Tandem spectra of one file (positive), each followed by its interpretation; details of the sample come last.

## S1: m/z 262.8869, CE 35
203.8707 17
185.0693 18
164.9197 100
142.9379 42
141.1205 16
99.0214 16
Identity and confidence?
Reads as inorganic or metal-containing ion. (p = 0.65). tR 12.5 min.

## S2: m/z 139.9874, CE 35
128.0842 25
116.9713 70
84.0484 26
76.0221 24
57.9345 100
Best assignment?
Reads as inorganic or metal-containing ion. This scan alone may not settle the call. (p = 0.78). tR 12.6 min.

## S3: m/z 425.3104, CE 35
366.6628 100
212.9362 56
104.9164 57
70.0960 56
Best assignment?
Best ion formula, uncertain: C21H45O8+. This scan alone may not settle the call. Some main peaks are unassigned, so the spectrum may be mixed. tR 12.5 min.

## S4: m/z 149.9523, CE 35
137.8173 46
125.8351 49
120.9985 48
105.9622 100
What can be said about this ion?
Reads as inorganic or metal-containing ion. (p = 0.65). tR 12.5 min.

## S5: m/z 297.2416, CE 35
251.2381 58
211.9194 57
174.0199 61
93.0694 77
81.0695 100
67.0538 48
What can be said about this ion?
Best ion formula, uncertain: C18H33O3+. (p = 0.86). tR 12.5 min.
Assigned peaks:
93.0694 C7H9+
81.0695 C6H9+
67.0538 C5H7+

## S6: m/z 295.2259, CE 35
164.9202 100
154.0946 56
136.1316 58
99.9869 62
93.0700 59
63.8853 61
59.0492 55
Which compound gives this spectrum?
The ion is C18H31O3+. This scan alone may not settle the call. Some main peaks are unassigned, so the spectrum may be mixed. tR 12.5 min.

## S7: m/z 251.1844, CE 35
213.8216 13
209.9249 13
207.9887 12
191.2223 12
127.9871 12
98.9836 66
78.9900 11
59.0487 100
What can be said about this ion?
Best ion formula, uncertain: C12H27O5+. Some main peaks are unassigned, so the spectrum may be mixed. tR 12.5 min.

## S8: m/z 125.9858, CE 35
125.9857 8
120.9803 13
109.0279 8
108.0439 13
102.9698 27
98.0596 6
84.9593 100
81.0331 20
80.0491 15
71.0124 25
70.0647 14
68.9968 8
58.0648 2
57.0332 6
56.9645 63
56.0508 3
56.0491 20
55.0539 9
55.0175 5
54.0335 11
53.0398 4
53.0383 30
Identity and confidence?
Probably not a sample metabolite as such: calcium adduct ion, CaC3H4NO2+. (p = 0.65) The spectrum may be mixed. tR 12.5 min.

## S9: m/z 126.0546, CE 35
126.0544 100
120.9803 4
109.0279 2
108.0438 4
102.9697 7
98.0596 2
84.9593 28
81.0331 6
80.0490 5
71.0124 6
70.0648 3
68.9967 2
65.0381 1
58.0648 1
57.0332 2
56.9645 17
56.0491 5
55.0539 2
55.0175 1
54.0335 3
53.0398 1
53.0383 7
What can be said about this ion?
Ion C6H8NO2+, likely [M+H]+ of C6H7NO2; structure open. tR 12.5 min.

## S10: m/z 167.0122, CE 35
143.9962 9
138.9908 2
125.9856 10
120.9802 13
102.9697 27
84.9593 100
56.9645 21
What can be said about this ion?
Reads as inorganic or metal-containing ion. (p = 0.80). tR 12.6 min.

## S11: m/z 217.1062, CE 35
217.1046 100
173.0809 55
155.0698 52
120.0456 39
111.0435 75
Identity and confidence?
Best ion formula, uncertain: C10H17O5+. This scan alone may not settle the call. (p = 0.84). tR 12.5 min.
Assigned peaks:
217.1046 precursor
173.0809 C8H13O4+ (C2H4O lost)
155.0698 C8H11O3+ (C2H6O2 lost)
111.0435 C6H7O2+ (C4H10O3 lost)

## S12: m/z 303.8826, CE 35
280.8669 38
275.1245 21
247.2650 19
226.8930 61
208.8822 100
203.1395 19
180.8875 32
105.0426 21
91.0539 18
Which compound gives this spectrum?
Reads as inorganic or metal-containing ion. (p = 0.80). tR 12.5 min.

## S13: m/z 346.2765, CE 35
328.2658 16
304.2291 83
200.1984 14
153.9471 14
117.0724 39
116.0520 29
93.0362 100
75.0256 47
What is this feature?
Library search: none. Tentative formulas, best first: C19H40NO2S+ 0.48. Mass differences fit H2O to 328.2658, C3H6 to 304.2291. tR 12.5 min.

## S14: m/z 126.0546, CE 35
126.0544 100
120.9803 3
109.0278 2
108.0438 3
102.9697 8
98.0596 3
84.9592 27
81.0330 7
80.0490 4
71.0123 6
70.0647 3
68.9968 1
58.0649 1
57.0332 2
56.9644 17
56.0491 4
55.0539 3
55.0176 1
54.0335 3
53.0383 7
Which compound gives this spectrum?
Ion C6H8NO2+, likely [M+H]+ of C6H7NO2; structure open. tR 12.5 min.

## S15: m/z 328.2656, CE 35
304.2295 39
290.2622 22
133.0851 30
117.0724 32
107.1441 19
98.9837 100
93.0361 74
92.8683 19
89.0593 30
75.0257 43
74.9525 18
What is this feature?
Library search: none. No formula scored well. The spectrum may be mixed. tR 12.6 min.

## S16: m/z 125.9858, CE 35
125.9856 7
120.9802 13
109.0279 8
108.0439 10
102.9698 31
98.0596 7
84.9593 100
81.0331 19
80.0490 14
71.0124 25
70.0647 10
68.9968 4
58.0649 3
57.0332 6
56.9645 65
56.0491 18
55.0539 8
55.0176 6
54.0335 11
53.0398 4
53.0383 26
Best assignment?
Probably not a sample metabolite as such: calcium adduct ion, CaC3H4NO2+. (p = 0.65) The spectrum may be mixed. tR 12.5 min.

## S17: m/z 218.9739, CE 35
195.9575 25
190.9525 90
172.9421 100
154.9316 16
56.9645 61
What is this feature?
Reads as inorganic or metal-containing ion. (p = 0.80). tR 12.5 min.

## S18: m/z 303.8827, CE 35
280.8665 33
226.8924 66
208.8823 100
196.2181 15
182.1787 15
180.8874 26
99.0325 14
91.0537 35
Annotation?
Reads as inorganic or metal-containing ion. (p = 0.80). tR 12.5 min.

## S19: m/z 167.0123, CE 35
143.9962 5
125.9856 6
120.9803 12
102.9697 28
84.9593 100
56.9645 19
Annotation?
Probably not a sample metabolite as such: calcium adduct ion, CaC5H7N2O2+. (p = 0.75). tR 12.5 min.

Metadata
Organism or sample type: Homo sapiens
Mass spectrometer: Obitrap ID-X Tribrid
Sample metadata: decomposition stage: Fresh; time: 2-10 days (fresh, pre-placement); method: HILIC, positive ESI, metabolomics; material: tibial bone; clinical group: deceased body donor
Dataset: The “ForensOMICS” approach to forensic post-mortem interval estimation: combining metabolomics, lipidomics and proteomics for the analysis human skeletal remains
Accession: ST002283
